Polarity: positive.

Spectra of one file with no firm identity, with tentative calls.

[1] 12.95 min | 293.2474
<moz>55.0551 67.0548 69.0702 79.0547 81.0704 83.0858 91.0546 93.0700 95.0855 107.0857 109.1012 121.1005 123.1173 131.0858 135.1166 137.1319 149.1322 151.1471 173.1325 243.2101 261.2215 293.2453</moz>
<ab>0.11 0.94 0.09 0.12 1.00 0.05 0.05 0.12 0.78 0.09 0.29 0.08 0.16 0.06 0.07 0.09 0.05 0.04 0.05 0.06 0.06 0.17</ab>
<label>"C4H7+" "C5H7+" "C5H9+" "C6H7+" "C6H9+" "C6H11+" "C7H7+" "C7H9+" "C7H11+" "C8H11+" "C8H13+" "C9H13+" "C9H15+" "C10H11+" "C10H15+" "C10H17+" "C11H17+" "" "" "C18H27+ (CH6O2 lost)" "C18H29O+ (CH4O lost)" "C19H33O2+ precursor"</label>
Interpretation: A weak lead: FA 18:3 methyl ester, C19H32O2, [M+H]+. (p = 0.59)

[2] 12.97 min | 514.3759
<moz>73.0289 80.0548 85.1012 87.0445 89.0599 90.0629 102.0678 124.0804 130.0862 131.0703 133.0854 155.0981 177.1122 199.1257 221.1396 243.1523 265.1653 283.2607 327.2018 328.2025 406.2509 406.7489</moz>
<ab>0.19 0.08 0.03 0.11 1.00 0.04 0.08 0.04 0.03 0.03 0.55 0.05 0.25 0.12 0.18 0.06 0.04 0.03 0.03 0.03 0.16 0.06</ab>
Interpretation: Low-mass fragments fit 89.0599 C4H9O2+, 87.0445 C4H7O2+, 73.0289 C3H5O2+. Possible markers: 89.0599 (polyethylene glycol unit). Formula candidates: C28H52NO7+ (score 0.10, explains 63%).

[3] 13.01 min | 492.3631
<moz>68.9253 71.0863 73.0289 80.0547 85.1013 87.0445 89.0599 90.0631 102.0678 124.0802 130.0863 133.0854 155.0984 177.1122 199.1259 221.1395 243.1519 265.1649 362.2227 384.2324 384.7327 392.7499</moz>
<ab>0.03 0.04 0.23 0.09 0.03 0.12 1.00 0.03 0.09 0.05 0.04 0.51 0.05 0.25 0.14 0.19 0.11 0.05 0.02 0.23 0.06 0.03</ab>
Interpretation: Low-mass fragments fit 89.0599 C4H9O2+, 87.0445 C4H7O2+, 73.0289 C3H5O2+. Possible markers: 89.0599 (polyethylene glycol unit).

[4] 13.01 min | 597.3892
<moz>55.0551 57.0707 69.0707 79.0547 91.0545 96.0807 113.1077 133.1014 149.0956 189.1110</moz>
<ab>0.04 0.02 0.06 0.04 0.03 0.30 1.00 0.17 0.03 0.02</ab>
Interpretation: Formula candidates: C35H53N2O6+ (score 0.53, explains 86%). Assuming C35H53N2O6+: assigned ions: 133.1014 C10H13+, 113.1077 C6H13N2+, 96.0807 C6H10N+, 69.0707 C5H9+.

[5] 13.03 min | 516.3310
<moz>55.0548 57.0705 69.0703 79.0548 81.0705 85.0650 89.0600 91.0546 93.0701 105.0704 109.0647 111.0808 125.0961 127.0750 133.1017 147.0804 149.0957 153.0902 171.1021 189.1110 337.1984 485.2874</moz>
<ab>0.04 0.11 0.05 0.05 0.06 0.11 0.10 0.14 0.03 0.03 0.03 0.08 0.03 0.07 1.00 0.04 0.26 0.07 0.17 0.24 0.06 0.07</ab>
<label>"" "C4H9+" "C5H9+" "C6H7+" "C6H9+" "C5H9O+" "" "C7H7+" "" "" "" "C7H11O+" "" "C7H11O2+" "C10H13+" "" "C10H13O+" "" "C9H15O3+" "" "" ""</label>
Interpretation: Ion C30H46NO6+, likely [M+NH4]+ of C30H42O6; structure open. (p = 0.75)

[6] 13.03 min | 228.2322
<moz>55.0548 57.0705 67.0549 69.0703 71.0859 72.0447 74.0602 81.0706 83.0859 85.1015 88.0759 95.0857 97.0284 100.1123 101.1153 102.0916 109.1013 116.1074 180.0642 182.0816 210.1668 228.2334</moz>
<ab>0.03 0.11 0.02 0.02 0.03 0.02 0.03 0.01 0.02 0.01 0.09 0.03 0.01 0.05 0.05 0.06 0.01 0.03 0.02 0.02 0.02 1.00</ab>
<label>"C4H7+" "C4H9+" "C5H7+" "C5H9+" "C5H11+" "C3H6NO+" "C3H8NO+" "C6H9+" "C6H11+" "C6H13+" "C4H10NO+" "C7H11+" "" "C6H14N+" "" "C5H12NO+" "C8H13+" "C6H14NO+" "" "" "" "C14H30NO+ precursor"</label>
Interpretation: Likely Tetradecanamide, CCCCCCCCCCCCCC(N)=O or a close isomer (C14H29NO, [M+H]+). Class: Fatty Acyls. (p = 0.75).
Candidates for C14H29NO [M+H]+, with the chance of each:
  Tetradecanamide, CCCCCCCCCCCCCC(N)=O (0.75)
  not listed (0.25)

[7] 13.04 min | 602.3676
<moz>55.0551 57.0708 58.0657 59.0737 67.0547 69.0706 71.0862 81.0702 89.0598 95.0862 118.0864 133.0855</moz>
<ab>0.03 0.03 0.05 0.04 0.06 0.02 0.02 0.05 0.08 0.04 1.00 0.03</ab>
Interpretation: Formula candidates: C34H52NO8+ (score 0.54, explains 89%). Assuming C34H52NO8+: fragments: 118.0864 C5H12NO2+, 95.0862 C7H11+, 81.0702 C6H9+, 67.0547 C5H7+, 58.0657 C3H8N+.

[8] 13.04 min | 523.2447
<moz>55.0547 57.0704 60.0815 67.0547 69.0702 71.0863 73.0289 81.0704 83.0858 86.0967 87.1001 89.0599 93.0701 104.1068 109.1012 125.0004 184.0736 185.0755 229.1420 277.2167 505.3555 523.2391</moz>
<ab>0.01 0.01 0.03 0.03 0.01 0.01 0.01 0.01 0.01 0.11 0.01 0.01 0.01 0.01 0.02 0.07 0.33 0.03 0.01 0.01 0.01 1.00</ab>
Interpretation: Low-mass fragments fit 86.0967 C5H12N+, 67.0547 C5H7+, 60.0815 C3H10N+.

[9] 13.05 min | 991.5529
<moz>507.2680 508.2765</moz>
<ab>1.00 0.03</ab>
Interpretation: [2M+Na]+ of C29H40O6, probably CCCc1ccc(C2OC(C(O)CO)C3OC(c4ccc(CCC)cc4)OC(CCC)C3O2)cc1. This ion alone may not settle the call. (p = 0.74)

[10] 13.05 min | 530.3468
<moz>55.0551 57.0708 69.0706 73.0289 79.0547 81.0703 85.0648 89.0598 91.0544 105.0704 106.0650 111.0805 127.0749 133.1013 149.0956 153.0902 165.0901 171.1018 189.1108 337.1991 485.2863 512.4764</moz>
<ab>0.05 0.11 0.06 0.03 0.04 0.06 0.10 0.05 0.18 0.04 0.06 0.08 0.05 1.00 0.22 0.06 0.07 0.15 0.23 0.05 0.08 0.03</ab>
<label>"C4H7+" "C4H9+" "C5H9+" "" "C6H7+" "C6H9+" "C5H9O+" "" "C7H7+" "C8H9+" "" "C7H11O+" "C7H11O2+" "C10H13+" "C10H13O+" "C9H13O2+" "" "C9H15O3+" "" "" "" ""</label>
Interpretation: Ion C31H48NO6+, likely [M+NH4]+ of C31H44O6; structure open. Class: Benzene and substituted derivatives. (p = 0.89)

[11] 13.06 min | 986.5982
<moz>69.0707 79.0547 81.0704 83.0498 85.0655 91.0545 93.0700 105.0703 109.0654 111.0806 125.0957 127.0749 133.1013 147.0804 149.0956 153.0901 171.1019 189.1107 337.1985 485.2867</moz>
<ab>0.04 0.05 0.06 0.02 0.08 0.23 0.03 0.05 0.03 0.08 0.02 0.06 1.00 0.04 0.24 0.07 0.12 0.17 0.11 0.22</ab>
<label>"" "C6H7+" "C6H9+" "" "C5H9O+" "C7H7+ benzyl/tropylium" "" "C8H9+" "" "C7H11O+" "" "C7H11O2+" "C10H13+" "" "C10H13O+" "" "C9H15O3+" "" "" "C36H37O+"</label>
Interpretation: [2M+NH4]+ of C29H40O6, probably CCCc1ccc(C2OC(C(O)CO)C3OC(c4ccc(CCC)cc4)OC(CCC)C3O2)cc1. Class: Benzene and substituted derivatives. This ion alone may not settle the call. (p = 0.75)

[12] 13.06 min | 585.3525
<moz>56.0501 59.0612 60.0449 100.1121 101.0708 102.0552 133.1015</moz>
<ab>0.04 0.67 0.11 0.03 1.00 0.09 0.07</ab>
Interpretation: Low-mass fragments fit 133.1015 C10H13+, 102.0552 C4H8NO2+, 101.0708 C4H9N2O+, 60.0449 C2H6NO+, 59.0612 C2H7N2+. Formula candidates: C33H49N2O7+ (score 0.25, explains 91%).

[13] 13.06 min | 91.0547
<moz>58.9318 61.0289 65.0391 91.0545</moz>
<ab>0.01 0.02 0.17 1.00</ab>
<label>"" "" "C5H5+ (C2H2 lost)" "C7H7+ precursor"</label>
Interpretation: Best ion formula, uncertain: C7H7+. Possibly formed in the source. (p = 0.76)

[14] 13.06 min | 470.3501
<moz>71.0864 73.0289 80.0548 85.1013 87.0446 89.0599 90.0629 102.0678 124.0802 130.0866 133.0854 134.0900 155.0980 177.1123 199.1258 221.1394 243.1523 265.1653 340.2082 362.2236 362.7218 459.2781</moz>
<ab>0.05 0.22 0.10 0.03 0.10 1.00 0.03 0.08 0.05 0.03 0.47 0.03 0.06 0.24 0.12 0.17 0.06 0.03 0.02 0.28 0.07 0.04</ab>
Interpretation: Low-mass fragments fit 89.0599 C4H9O2+, 87.0446 C4H7O2+, 73.0289 C3H5O2+. Possible markers: 89.0599 (polyethylene glycol unit).

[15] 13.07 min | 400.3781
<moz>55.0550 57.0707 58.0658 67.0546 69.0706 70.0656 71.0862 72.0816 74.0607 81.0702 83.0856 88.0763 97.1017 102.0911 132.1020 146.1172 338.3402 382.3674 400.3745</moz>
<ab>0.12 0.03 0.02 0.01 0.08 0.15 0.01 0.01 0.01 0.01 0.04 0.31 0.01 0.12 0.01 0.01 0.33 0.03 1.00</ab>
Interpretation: Low-mass fragments fit 88.0763 C4H10NO+, 83.0856 C6H11+, 70.0656 C4H8N+, 69.0706 C5H9+, 58.0658 C3H8N+. Possible markers: 70.0656 (proline immonium).
